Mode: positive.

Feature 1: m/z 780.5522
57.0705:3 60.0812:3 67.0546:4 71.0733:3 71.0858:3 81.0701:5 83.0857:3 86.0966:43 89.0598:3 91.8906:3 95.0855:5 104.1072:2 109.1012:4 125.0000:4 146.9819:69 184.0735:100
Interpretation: A weak lead: PC 36:5, C44H78NO8P, [M+H]+. Eluted at 329 s.
Annotated peaks: 67.0546 = C5H7+ | 81.0701 = C6H9+ | 86.0966 = C5H12N+ | 95.0855 = C7H11+ | 125.0000 = C2H6O4P+ | 184.0735 = C5H15NO4P+

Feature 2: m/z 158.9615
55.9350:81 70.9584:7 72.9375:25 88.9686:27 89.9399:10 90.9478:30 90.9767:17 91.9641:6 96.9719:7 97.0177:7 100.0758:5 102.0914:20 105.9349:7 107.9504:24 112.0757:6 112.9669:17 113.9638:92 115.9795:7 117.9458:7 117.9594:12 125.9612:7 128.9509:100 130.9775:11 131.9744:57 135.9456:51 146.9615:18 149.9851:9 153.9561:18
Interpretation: Reads as inorganic or metal-containing ion. Eluted at 328 s.

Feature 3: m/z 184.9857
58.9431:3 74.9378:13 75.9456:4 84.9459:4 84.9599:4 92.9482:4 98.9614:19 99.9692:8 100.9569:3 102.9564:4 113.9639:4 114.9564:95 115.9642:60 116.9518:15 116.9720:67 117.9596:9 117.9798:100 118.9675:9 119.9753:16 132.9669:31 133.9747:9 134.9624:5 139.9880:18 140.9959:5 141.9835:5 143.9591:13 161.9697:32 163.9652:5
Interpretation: Reads as inorganic or metal-containing ion. Eluted at 332 s.

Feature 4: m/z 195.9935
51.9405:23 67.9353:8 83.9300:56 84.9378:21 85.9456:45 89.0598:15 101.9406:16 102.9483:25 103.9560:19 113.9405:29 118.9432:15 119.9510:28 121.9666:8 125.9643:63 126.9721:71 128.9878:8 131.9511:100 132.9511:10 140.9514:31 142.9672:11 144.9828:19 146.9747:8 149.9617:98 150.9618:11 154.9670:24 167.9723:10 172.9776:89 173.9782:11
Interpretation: Reads as inorganic or metal-containing ion. Eluted at 343 s.

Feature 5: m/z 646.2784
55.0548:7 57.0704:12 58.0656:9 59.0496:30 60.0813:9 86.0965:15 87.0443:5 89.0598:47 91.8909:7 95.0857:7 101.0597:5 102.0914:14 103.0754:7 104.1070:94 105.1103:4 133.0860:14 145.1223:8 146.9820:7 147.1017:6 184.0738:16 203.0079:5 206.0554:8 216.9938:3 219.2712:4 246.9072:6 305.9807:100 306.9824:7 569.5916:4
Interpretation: Small ions: 147.1017 C7H15O3+, 145.1223 C8H17O2+, 133.0860 C6H13O3+, 104.1070 C5H14NO+, 103.0754 C5H11O2+, 102.0914 C5H12NO+, 95.0857 C7H11+, 89.0598 C4H9O2+, 86.0965 C5H12N+, 60.0813 C3H10N+, 59.0496 C3H7O+, 58.0656 C3H8N+, 57.0704 C4H9+, 55.0548 C4H7+. Commonly read as 104.1070 (choline), 89.0598 (polyethylene glycol unit), though other structures fit. No confident formula. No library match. Eluted at 330 s.

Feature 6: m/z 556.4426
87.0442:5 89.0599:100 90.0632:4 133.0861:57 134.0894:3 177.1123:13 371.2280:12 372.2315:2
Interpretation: [M+NH4]+ of C28H58O9; probably Octaethylene glycol monododecyl ether, CCCCCCCCCCCCOCCOCCOCCOCCOCCOCCOCCOCCO or a near isomer. Class: Organooxygen compounds. Eluted at 344 s.
Annotated peaks: 87.0442 = C4H7O2+ | 89.0599 = C4H9O2+ | 133.0861 = C6H13O3+ | 177.1123 = C8H17O4+ | 371.2280 = C16H35O9+
Chance of each structure for C28H58O9 [M+NH4]+: Octaethylene glycol monododecyl ether, CCCCCCCCCCCCOCCOCCOCCOCCOCCOCCOCCOCCO 0.74 | something else 0.26

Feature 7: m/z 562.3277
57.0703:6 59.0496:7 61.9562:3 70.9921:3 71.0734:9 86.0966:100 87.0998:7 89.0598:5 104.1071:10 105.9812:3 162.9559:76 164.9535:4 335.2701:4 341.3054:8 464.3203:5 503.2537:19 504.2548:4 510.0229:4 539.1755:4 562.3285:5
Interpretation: Probably LPC 18:0, C26H54NO7P, as [M+K]+. Eluted at 329 s.
Annotated peaks: 57.0703 = C4H9+ | 59.0496 = C3H7O+ | 86.0966 = C5H12N+ | 104.1071 = C5H14NO+ | 162.9559 = C2H5KO4P+ | 341.3054 = C21H41O3+ | 503.2537 = C23H45KO7P+ | 562.3285 = C26H54KNO7P+ (precursor)

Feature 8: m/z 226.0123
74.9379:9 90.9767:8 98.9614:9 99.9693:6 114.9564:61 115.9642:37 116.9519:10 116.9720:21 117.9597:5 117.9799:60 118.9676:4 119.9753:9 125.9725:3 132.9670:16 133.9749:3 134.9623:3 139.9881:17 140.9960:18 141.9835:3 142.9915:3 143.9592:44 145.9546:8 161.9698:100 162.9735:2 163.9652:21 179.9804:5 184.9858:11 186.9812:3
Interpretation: Reads as inorganic or metal-containing ion. Eluted at 345 s.

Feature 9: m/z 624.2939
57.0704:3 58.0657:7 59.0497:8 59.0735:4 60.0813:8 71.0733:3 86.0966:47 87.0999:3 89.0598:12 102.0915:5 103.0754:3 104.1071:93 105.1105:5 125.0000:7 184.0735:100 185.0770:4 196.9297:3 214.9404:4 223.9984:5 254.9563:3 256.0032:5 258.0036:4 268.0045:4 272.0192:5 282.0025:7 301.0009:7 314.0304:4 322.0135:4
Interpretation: Small ions: 104.1071 C5H14NO+, 89.0598 C4H9O2+, 86.0966 C5H12N+, 60.0813 C3H10N+, 59.0497 C3H7O+, 58.0657 C3H8N+. Commonly read as 104.1071 (choline), though other structures fit. No confident formula. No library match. Eluted at 334 s.

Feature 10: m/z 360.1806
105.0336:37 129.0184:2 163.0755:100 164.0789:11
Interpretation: Tentatively Di(propylene glycol) dibenzoate, CC(COCC(C)OC(=O)c1ccccc1)OC(=O)c1ccccc1 (C20H22O5, [M+NH4]+). Class: Benzene and substituted derivatives. Eluted at 342 s.
Annotated peaks: 105.0336 = C7H5O+ | 163.0755 = C10H11O2+
Chance of each structure for C20H22O5 [M+NH4]+: Di(propylene glycol) dibenzoate, CC(COCC(C)OC(=O)c1ccccc1)OC(=O)c1ccccc1 0.63 | 2-(2-benzoyloxypropoxy)propyl benzoate, CC(COC(=O)c1ccccc1)OCC(C)OC(=O)c1ccccc1 0.14 | 2-(1-benzoyloxypropan-2-yloxy)propyl benzoate, CC(COC(=O)c1ccccc1)OC(C)COC(=O)c1ccccc1 0.06 | 3-(3-benzoyloxypropoxy)propyl benzoate, O=C(OCCCOCCCOC(=O)c1ccccc1)c1ccccc1 0.04 | something else 0.13

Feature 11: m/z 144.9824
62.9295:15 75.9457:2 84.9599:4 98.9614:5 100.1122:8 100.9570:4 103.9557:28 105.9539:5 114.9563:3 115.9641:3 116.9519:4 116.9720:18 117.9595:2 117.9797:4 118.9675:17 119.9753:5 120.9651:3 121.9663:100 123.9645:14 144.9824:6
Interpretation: Reads as inorganic or metal-containing ion. Eluted at 340 s.

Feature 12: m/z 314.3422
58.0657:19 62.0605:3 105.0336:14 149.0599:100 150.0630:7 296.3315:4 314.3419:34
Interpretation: Tentative composition C20H44NO+. Much of the strong signal is not assigned to this ion. Eluted at 347 s.

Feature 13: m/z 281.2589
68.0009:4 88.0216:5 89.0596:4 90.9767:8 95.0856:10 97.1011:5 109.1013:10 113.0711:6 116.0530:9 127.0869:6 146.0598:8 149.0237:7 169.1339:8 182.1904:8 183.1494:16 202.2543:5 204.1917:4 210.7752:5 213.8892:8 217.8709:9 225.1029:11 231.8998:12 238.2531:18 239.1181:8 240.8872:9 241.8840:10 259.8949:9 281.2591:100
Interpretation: Tentative composition C17H33N2O+. A better scan would help confirm this. Eluted at 343 s.

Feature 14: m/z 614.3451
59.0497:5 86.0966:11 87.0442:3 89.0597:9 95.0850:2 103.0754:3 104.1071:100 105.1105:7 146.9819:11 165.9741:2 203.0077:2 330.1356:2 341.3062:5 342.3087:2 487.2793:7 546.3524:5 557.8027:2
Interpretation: Small ions: 104.1071 C5H14NO+, 89.0597 C4H9O2+, 86.0966 C5H12N+, 59.0497 C3H7O+. Commonly read as 104.1071 (choline), though other structures fit. No confident formula. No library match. Eluted at 337 s.

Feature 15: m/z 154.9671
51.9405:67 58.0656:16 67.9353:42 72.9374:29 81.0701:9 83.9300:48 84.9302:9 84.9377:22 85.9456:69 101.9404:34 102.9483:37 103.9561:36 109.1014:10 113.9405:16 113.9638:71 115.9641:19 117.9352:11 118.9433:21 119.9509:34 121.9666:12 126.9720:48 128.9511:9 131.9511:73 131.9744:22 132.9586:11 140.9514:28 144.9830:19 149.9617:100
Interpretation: Reads as inorganic or metal-containing ion. Eluted at 343 s.

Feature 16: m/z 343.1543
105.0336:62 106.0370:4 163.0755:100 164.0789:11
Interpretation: Tentatively Di(propylene glycol) dibenzoate, CC(COCC(C)OC(=O)c1ccccc1)OC(=O)c1ccccc1 (C20H22O5, [M+H]+). Class: Benzene and substituted derivatives. Eluted at 328 s.
Annotated peaks: 105.0336 = C7H5O+ | 163.0755 = C10H11O2+
Chance of each structure for C20H22O5 [M+H]+: Di(propylene glycol) dibenzoate, CC(COCC(C)OC(=O)c1ccccc1)OC(=O)c1ccccc1 0.61 | 2-(2-benzoyloxypropoxy)propyl benzoate, CC(COC(=O)c1ccccc1)OCC(C)OC(=O)c1ccccc1 0.11 | 3-(3-benzoyloxypropoxy)propyl benzoate, O=C(OCCCOCCCOC(=O)c1ccccc1)c1ccccc1 0.10 | 2-(1-benzoyloxypropan-2-yloxy)propyl benzoate, CC(COC(=O)c1ccccc1)OC(C)COC(=O)c1ccccc1 0.09 | something else 0.09

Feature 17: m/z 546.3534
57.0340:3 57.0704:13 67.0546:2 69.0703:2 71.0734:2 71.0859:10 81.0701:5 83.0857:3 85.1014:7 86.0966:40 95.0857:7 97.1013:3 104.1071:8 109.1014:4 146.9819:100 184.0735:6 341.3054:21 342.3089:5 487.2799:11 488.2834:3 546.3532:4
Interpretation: Ion C26H54NNaO7P+, likely [M+Na]+ of C26H54NO7P; structure open. Class: Glycerophospholipids. Eluted at 327 s.
Annotated peaks: 57.0704 = C4H9+ | 71.0859 = C5H11+ | 81.0701 = C6H9+ | 85.1014 = C6H13+ | 86.0966 = C5H12N+ | 95.0857 = C7H11+ | 104.1071 = C5H14NO+ | 109.1014 = C8H13+ | 146.9819 = C2H5NaO4P+ | 341.3054 = C21H41O3+ | 487.2799 = C23H45NaO7P+ | 546.3532 = C26H54NNaO7P+ (precursor)

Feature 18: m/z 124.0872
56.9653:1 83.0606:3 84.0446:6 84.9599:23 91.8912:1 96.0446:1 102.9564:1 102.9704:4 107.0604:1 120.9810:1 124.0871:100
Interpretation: Tentative composition C6H10N3+. May be an in-source fragment. Eluted at 347 s.

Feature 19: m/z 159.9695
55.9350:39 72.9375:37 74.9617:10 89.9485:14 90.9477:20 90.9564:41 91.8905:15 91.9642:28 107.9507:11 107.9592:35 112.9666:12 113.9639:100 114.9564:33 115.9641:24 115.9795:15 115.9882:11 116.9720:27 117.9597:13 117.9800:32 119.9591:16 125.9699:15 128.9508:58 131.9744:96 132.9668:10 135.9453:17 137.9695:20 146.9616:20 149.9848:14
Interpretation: Reads as inorganic or metal-containing ion. Eluted at 346 s.

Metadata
Organism or sample type: Mus musculus
Acquired on: Q Exactive
Method: C18 positive mode DDA Q Exactive
Material: serum
Data set: Maternal Infant Mouse Antibiotics
Tags: antibiotics, milk
Accession: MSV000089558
